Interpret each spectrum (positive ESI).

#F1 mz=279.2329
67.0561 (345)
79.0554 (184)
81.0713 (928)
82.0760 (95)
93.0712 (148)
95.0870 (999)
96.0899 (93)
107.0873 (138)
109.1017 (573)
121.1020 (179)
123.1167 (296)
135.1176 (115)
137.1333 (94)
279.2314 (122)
Likely the lipid FA 18:3 (C18H30O2, [M+H]+). Observed at 461 s.
Annotated peaks: 67.0561 = C5H7+; 79.0554 = C6H7+; 81.0713 = C6H9+; 93.0712 = C7H9+; 95.0870 = C7H11+; 107.0873 = C8H11+; 109.1017 = C8H13+; 121.1020 = C9H13+; 123.1167 = C9H15+; 135.1176 = C10H15+; 137.1333 = C10H17+; 279.2314 = C18H31O2+ precursor

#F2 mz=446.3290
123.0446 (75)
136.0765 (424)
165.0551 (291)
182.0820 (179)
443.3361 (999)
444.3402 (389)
The ion is C27H44NO4+. Some main peaks are unassigned, so the spectrum may be mixed. Observed at 464 s.

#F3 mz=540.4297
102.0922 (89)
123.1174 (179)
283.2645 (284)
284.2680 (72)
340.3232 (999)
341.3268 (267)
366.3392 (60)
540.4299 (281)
Likely formula C31H57NO6 ([M+H]+, ion C31H58NO6+). Class: Fatty Acyls. Observed at 465 s.
Annotated peaks: 102.0922 = C5H12NO+; 123.1174 = C9H15+; 283.2645 = C18H35O2+; 340.3232 = C21H42NO2+; 366.3392 = C23H44NO2+; 540.4299 = C31H58NO6+ precursor
Candidates for C31H57NO6 [M+H]+, with the chance of each: CCCCCCCCCCCCCCCC(=O)OCCN1C(C)(C)CC(OC(=O)CCC(=O)O)CC1(C)C (in silico): 0.23; none of these: 0.77

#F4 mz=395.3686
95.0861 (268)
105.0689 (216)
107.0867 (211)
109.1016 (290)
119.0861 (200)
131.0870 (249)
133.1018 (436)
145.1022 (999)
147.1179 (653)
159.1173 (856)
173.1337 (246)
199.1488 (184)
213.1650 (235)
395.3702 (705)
Likely formula C29H50O2 ([M+H-2H2O]+, ion C29H47+). Class: Steroids and steroid derivatives. Observed at 467 s.
Annotated peaks: 95.0861 = C7H11+; 105.0689 = C8H9+; 107.0867 = C8H11+; 109.1016 = C8H13+; 119.0861 = C9H11+; 131.0870 = C10H11+; 133.1018 = C10H13+; 145.1022 = C11H13+; 147.1179 = C11H15+; 159.1173 = C12H15+; 173.1337 = C13H17+; 199.1488 = C15H19+; 213.1650 = C16H21+; 395.3702 = C29H47+ precursor

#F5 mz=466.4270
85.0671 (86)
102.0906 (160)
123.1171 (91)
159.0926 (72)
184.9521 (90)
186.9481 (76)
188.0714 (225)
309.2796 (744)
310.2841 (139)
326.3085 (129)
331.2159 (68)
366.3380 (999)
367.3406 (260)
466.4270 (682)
Likely formula C29H55NO3 ([M+H]+, ion C29H56NO3+). This scan alone may not settle the call. Observed at 470 s.
Annotated peaks: 102.0906 = C5H12NO+; 123.1171 = C9H15+; 309.2796 = C20H37O2+; 326.3085 = C20H40NO2+; 366.3380 = C23H44NO2+; 466.4270 = C29H56NO3+ precursor
Candidates for C29H55NO3 [M+H]+, with the chance of each: CCCCCCCCC=CCCCCCCCC(=O)OCCN1C(C)(C)CC(O)CC1(C)C (in silico): 0.16; none of these: 0.84

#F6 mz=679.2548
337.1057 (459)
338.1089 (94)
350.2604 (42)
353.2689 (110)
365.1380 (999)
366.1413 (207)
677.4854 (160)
Ranked ion formulas (unconfirmed): C40H39O10+ (score 0.26, explains 85%). Observed at 472 s.

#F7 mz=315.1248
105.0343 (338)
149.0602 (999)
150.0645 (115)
Likely Diethylene glycol dibenzoate, O=C(OCCOCCOC(=O)c1ccccc1)c1ccccc1 or a close isomer (C18H18O5, [M+H]+). Observed at 473 s.
Annotated peaks: 105.0343 = C7H5O+; 149.0602 = C9H9O2+
Candidates for C18H18O5 [M+H]+, with the chance of each: Diethylene glycol dibenzoate, O=C(OCCOCCOC(=O)c1ccccc1)c1ccccc1: 0.45; none of these: 0.55

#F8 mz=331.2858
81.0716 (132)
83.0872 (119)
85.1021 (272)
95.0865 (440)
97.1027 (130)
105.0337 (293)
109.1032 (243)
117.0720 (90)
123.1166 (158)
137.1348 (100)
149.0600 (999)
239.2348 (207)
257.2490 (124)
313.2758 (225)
The ion is C19H39O4+. Observed at 477 s.
Annotated peaks: 81.0716 = C6H9+; 83.0872 = C6H11+; 85.1021 = C6H13+; 95.0865 = C7H11+; 97.1027 = C7H13+; 109.1032 = C8H13+; 117.0720 = C9H9+; 123.1166 = C9H15+; 137.1348 = C10H17+; 239.2348 = C16H31O+ (loss of C3H8O3); 257.2490 = C16H33O2+ (loss of C3H6O2); 313.2758 = C19H37O3+ (loss of H2O)

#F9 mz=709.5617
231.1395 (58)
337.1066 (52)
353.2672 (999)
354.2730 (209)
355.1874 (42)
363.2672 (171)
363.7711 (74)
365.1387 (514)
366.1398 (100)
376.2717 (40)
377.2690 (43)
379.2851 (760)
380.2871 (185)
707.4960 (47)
Ranked ion formulas (unconfirmed): C40H78NaO8+ (score 0.11, explains 90%). Observed at 482 s.

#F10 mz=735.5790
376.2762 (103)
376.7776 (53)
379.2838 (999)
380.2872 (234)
Tentative composition C42H80NaO8+. This scan alone may not settle the call. Observed at 487 s.

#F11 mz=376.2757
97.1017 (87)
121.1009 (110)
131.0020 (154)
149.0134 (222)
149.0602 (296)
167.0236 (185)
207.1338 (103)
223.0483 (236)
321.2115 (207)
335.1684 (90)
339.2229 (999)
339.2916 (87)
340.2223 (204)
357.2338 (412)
Small ions: 97.1017 C7H13+. Observed at 490 s.

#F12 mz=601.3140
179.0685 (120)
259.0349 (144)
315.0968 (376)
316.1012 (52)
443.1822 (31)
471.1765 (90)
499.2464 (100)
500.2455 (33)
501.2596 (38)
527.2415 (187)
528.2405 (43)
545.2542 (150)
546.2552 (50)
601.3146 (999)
Likely formula C28H51O10P ([M+Na]+, ion C28H51NaO10P+). This scan alone may not settle the call. Observed at 496 s.
Annotated peaks: 179.0685 = C8H12NaO3+; 443.1822 = C19H33NaO8P+; 471.1765 = C20H33NaO9P+; 527.2415 = C24H41NaO9P+ (loss of C4H10O); 545.2542 = C24H43NaO10P+ (loss of C4H8); 601.3146 = C28H51NaO10P+ precursor

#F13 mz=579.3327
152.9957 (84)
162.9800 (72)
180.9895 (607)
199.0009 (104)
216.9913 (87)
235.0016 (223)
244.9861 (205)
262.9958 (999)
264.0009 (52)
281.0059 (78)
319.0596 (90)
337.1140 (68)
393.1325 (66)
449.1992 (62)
Likely formula C28H51O10P ([M+H]+, ion C28H52O10P+). This scan alone may not settle the call. Observed at 497 s.
Annotated peaks: 152.9957 = C3H6O5P+; 162.9800 = C4H4O5P+; 180.9895 = C4H6O6P+; 216.9913 = C7H6O6P+; 244.9861 = C8H6O7P+; 393.1325 = C16H26O9P+; 449.1992 = C20H34O9P+
Candidates for C28H51O10P [M+H]+, with the chance of each: CCCCOC(=O)CC(C(=O)OCCCC)P(=O)(OCCCC)C(CC(=O)OCCCC)C(=O)OCCCC (in silico): 0.13; none of these: 0.87

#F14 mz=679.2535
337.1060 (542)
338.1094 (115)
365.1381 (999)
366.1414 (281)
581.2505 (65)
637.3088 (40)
Ranked ion formulas (unconfirmed): C40H39O10+ (score 0.21, explains 82%). Observed at 501 s.

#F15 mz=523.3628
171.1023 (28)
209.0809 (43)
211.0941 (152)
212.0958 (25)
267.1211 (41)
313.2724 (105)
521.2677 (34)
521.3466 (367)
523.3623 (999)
Tentative composition C28H52NaO7+. Observed at 515 s.

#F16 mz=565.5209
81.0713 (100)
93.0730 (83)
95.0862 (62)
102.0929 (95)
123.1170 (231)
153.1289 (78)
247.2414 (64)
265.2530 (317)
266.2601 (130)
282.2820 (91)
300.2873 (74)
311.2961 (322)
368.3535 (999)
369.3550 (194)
The ion is C36H69O4+. This scan alone may not settle the call. Some main peaks are unassigned, so the spectrum may be mixed. Observed at 516 s.

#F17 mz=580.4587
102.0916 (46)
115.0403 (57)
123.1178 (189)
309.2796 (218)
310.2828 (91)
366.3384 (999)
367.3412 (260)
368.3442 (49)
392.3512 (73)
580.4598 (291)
Tentative composition C34H62NO6+. Observed at 517 s.
Annotated peaks: 102.0916 = C5H12NO+; 115.0403 = C5H7O3+; 123.1178 = C9H15+; 309.2796 = C20H37O2+; 366.3384 = C23H44NO2+; 392.3512 = C25H46NO2+; 580.4598 = C34H62NO6+ precursor

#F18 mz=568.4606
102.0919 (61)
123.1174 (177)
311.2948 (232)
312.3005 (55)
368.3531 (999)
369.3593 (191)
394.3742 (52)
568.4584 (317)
Likely formula C33H61NO6 ([M+H]+, ion C33H62NO6+). Observed at 517 s.
Annotated peaks: 102.0919 = C5H12NO+; 123.1174 = C9H15+; 311.2948 = C20H39O2+; 368.3531 = C23H46NO2+; 568.4584 = C33H62NO6+ precursor
Candidates for C33H61NO6 [M+H]+, with the chance of each: CCCCCCCCCCCCCCCCCC(=O)OCCN1C(C)(C)CC(OC(=O)CCC(=O)O)CC1(C)C (in silico): 0.22; none of these: 0.78

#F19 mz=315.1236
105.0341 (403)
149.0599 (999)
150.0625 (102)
Likely Diethylene glycol dibenzoate, O=C(OCCOCCOC(=O)c1ccccc1)c1ccccc1 or a close isomer (C18H18O5, [M+H]+). Observed at 528 s.
Annotated peaks: 105.0341 = C7H5O+; 149.0599 = C9H9O2+
Candidates for C18H18O5 [M+H]+, with the chance of each: Diethylene glycol dibenzoate, O=C(OCCOCCOC(=O)c1ccccc1)c1ccccc1: 0.42; none of these: 0.58

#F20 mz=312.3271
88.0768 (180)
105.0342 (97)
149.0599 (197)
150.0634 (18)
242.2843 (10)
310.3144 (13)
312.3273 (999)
Likely formula C20H41NO ([M+H]+, ion C20H42NO+). Observed at 533 s.

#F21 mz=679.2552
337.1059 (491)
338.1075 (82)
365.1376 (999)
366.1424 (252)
Ranked ion formulas (unconfirmed): C40H39O10+ (score 0.14, explains 100%). Observed at 533 s.

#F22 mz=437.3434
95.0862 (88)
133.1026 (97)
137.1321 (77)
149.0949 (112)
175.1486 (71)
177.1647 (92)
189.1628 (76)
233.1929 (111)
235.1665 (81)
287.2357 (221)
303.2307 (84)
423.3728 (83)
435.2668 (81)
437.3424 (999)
Tentative composition C30H45O2+. Observed at 535 s.
Annotated peaks: 95.0862 = C7H11+; 133.1026 = C10H13+; 137.1321 = C10H17+; 149.0949 = C10H13O+; 175.1486 = C13H19+; 177.1647 = C13H21+; 189.1628 = C14H21+; 233.1929 = C16H25O+; 287.2357 = C20H31O+; 303.2307 = C20H31O2+; 437.3424 = C30H45O2+ precursor

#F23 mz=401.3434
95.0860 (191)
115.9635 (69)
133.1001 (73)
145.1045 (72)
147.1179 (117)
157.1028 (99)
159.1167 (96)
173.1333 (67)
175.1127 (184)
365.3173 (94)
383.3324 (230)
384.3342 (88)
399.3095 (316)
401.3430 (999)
Likely formula C27H44O2 ([M+H]+, ion C27H45O2+). This scan alone may not settle the call. Observed at 536 s.
Annotated peaks: 95.0860 = C7H11+; 133.1001 = C10H13+; 147.1179 = C11H15+; 157.1028 = C12H13+; 159.1167 = C12H15+; 173.1333 = C13H17+; 175.1127 = C12H15O+; 365.3173 = C27H41+ (loss of 2 H2O); 383.3324 = C27H43O+ (loss of H2O); 401.3430 = C27H45O2+ precursor

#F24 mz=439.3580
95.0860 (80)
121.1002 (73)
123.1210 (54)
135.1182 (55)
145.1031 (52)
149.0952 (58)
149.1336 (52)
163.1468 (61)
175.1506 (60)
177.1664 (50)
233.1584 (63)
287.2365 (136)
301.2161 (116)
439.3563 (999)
Tentative composition C30H47O2+. Observed at 548 s.
Annotated peaks: 95.0860 = C7H11+; 121.1002 = C9H13+; 135.1182 = C10H15+; 145.1031 = C11H13+; 149.0952 = C10H13O+; 149.1336 = C11H17+; 163.1468 = C12H19+; 175.1506 = C13H19+; 287.2365 = C20H31O+; 301.2161 = C20H29O2+; 439.3563 = C30H47O2+ precursor

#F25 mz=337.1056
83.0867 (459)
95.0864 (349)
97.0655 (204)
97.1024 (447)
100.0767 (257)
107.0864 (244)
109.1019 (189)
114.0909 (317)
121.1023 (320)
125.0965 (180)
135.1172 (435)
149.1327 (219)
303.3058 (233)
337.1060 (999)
Tentative composition C18H18NaO5+. This scan alone may not settle the call. Observed at 552 s.
Annotated peaks: 83.0867 = C6H11+; 95.0864 = C7H11+; 97.0655 = C6H9O+; 97.1024 = C7H13+; 107.0864 = C8H11+; 109.1019 = C8H13+; 121.1023 = C9H13+; 125.0965 = C8H13O+; 135.1172 = C10H15+; 337.1060 = C18H18NaO5+ precursor

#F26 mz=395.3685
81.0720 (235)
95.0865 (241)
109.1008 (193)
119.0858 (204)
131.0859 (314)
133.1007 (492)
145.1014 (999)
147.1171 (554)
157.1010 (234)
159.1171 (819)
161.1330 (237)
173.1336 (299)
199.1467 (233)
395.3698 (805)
Likely formula C29H50O2 ([M+H-2H2O]+, ion C29H47+). Class: Steroids and steroid derivatives. Observed at 554 s.
Annotated peaks: 95.0865 = C7H11+; 109.1008 = C8H13+; 119.0858 = C9H11+; 131.0859 = C10H11+; 133.1007 = C10H13+; 145.1014 = C11H13+; 147.1171 = C11H15+; 157.1010 = C12H13+; 159.1171 = C12H15+; 161.1330 = C12H17+; 173.1336 = C13H17+; 199.1467 = C15H19+; 395.3698 = C29H47+ precursor

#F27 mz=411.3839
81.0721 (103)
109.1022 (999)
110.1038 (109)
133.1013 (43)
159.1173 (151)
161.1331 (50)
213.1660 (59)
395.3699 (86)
Likely formula C26H50O3 ([M+H]+, ion C26H51O3+). This scan alone may not settle the call. Observed at 556 s.
Annotated peaks: 109.1022 = C8H13+; 133.1013 = C10H13+; 159.1173 = C12H15+; 161.1331 = C12H17+

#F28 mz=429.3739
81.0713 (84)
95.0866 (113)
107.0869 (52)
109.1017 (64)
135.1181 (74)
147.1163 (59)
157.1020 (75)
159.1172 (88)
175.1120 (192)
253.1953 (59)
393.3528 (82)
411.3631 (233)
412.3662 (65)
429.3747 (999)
Tentatively CCC(CCC(C)C1CCC2C3C(=O)C=C4CC(O)CCC4(C)C3CCC12C)C(C)C or a related isomer (C29H48O2, [M+H]+). Class: Steroids and steroid derivatives. Observed at 565 s.
Annotated peaks: 81.0713 = C6H9+; 95.0866 = C7H11+; 107.0869 = C8H11+; 109.1017 = C8H13+; 135.1181 = C10H15+; 147.1163 = C11H15+; 157.1020 = C12H13+; 159.1172 = C12H15+; 175.1120 = C12H15O+; 393.3528 = C29H45+ (loss of 2 H2O); 411.3631 = C29H47O+ (loss of H2O); 429.3747 = C29H49O2+ precursor
Candidates for C29H48O2 [M+H]+, with the chance of each: CCC(CCC(C)C1CCC2C3C(=O)C=C4CC(O)CCC4(C)C3CCC12C)C(C)C: 0.24; 6alpha-hydroxystigmast-4-en-3-one, CCC(CCC(C)C1CCC2C3CC(O)C4=CC(=O)CCC4(C)C3CCC12C)C(C)C: 0.10; CCC(CCC(C)C1CCC2C3C(C=O)=C4CC(O)CCC4(C)C3CCC12C)C(C)C: 0.05; none of these: 0.61

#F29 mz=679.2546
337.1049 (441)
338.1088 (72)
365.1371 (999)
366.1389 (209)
Ranked ion formulas (unconfirmed): C40H39O10+ (score 0.13, explains 96%). Observed at 566 s.

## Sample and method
Species: Homo sapiens
MS platform: maXis
Preparation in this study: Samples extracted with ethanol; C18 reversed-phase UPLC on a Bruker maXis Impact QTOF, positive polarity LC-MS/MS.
Material: feces
Clinical group: healthy late preterm infant
Method: C18 RP-UPLC maXis Impact positive mode
Tags: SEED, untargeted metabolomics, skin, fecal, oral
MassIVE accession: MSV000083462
